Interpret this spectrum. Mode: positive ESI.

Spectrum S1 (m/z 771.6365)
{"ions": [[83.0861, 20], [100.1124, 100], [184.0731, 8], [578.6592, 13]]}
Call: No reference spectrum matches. No confident formula. Fragments with one fitting formula: 100.1124 C6H14N+, 83.0861 C6H11+. RT 16.7 min.

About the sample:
Organism: Homo sapiens
Mass spectrometer: Q-Exactive MS
Study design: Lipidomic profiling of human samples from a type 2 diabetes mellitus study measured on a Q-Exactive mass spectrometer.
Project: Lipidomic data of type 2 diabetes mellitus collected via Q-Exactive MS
Tags: metabolomics
